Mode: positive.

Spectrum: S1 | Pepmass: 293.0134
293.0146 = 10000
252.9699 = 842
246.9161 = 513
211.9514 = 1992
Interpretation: The ion is C9H10N4NaO2S2+. Another ion of the same compound would help confirm this. Elutes at 149 s.

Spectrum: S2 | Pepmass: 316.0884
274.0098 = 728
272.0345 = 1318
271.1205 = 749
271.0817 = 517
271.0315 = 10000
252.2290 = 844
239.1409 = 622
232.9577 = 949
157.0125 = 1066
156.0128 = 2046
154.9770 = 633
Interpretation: Precursor loses C2H7N to 271.0315. Elutes at 149 s.

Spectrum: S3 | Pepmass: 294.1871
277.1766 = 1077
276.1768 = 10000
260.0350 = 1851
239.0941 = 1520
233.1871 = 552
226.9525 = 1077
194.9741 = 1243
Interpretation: Formula candidates: C17H28NOS+ (score 0.11, explains 33%). Precursor loses H2O to 276.1768. Elutes at 224 s.

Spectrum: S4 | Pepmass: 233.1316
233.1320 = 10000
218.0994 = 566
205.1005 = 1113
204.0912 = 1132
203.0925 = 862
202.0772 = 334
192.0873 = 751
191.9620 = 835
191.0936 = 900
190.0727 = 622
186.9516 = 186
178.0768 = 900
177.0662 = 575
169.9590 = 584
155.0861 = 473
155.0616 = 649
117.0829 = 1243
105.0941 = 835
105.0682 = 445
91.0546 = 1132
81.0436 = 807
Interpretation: Precursor loses C2H4 to 205.1005. Low-mass fragments fit 155.0861 C12H11+, 91.0546 C7H7+. Possible markers: 91.0546 (benzyl or tropylium). Elutes at 240 s.

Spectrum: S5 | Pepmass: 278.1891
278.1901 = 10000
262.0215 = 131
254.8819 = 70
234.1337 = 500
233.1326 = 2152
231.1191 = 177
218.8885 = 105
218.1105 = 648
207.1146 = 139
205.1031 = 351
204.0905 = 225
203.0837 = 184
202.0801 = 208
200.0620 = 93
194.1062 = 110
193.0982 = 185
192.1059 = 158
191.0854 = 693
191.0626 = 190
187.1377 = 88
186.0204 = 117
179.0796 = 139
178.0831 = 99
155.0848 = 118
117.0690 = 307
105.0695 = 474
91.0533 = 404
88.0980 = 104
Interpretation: Tentative composition C20H24N+. This scan alone may not settle the call. Elutes at 246 s.
Annotated peaks: 278.1901 = precursor | 233.1326 = C18H17+ loss of C2H7N | 191.0854 = C15H11+ loss of C5H13N | 155.0848 = C12H11+ | 117.0690 = C9H9+ | 105.0695 = C8H9+ | 91.0533 = C7H7+

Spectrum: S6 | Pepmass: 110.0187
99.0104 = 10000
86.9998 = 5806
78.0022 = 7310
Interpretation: Probably not a sample metabolite as such: magnesium adduct ion, MgC2H7O2Na+. This scan alone may not settle the call. Elutes at 250 s.

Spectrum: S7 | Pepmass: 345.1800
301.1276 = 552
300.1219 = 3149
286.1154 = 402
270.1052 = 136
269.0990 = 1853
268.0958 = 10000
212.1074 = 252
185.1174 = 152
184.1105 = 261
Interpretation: Ion C19H25N2O4+, likely [M+H]+ of C19H24N2O4; structure open. Elutes at 278 s.
Annotated peaks: 300.1219 = C17H18NO4+ loss of C2H7N | 268.0958 = C16H14NO3+ loss of C3H11NO

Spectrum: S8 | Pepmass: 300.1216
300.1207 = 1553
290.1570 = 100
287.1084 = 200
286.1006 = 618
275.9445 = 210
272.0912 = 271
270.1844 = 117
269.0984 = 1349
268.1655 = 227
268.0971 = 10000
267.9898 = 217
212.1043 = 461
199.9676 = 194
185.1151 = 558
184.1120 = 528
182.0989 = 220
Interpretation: Formula candidates: C17H18NO4+ (score 0.24, explains 45%). Elutes at 280 s.

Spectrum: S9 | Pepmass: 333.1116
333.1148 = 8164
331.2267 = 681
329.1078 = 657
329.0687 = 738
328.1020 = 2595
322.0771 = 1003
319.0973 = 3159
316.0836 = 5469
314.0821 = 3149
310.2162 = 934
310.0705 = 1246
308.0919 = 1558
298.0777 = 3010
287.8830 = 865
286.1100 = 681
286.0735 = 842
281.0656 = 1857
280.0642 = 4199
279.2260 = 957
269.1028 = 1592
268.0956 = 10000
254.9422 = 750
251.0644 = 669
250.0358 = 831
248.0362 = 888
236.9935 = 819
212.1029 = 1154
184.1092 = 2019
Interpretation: Formula candidates: C16H18ClN4O2+ (score 0.42, explains 52%); C13H21N2O6S+ (score 0.19, explains 52%). Precursor loses NH3 to 316.0836. Elutes at 302 s.

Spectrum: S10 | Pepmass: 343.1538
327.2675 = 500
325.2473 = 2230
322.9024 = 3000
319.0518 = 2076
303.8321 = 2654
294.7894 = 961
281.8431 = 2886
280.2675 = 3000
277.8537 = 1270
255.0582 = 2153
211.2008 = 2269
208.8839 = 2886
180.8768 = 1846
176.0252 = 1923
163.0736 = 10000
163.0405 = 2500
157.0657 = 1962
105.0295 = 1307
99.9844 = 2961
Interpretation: Tentative composition C20H23O5+. Much of the strong signal is not assigned to this ion. Elutes at 363 s.

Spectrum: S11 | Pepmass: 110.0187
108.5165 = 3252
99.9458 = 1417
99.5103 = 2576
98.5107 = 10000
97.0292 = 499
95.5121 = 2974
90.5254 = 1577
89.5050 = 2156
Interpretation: Probably not a sample metabolite as such: magnesium adduct ion, MgC2H7O2Na+. This scan alone may not settle the call. Elutes at 374 s.

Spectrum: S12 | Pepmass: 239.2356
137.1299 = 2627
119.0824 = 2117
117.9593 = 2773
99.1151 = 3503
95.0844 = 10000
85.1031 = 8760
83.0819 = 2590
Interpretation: The ion is C16H31O+. This scan alone may not settle the call. Much of the strong signal is not assigned to this ion. Elutes at 452 s.

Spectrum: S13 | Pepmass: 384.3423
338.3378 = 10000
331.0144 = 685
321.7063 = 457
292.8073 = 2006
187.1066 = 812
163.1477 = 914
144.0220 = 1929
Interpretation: Precursor loses CH2O2 to 338.3378. Low-mass fragments fit 163.1477 C12H19+. Elutes at 462 s.

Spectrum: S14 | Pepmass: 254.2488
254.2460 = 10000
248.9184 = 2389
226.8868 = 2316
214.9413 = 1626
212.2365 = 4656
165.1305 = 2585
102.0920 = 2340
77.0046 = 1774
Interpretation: Tentative composition C16H32NO+. Elutes at 505 s.

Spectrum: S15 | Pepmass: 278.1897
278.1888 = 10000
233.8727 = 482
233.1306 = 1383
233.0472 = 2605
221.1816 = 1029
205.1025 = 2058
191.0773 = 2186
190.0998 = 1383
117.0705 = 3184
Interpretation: Precursor loses C2H7N to 233.1306. Low-mass fragments fit 117.0705 C9H9+. Elutes at 525 s.

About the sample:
Mass spectrometer: maXis
Preparation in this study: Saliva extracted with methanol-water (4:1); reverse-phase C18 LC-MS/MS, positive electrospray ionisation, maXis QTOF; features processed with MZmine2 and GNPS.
Run type: pooled QC
Method: C18 reverse phase, ESI positive, maXis
Study: Children Saliva
Keywords: Saliva Childhood Caries Health
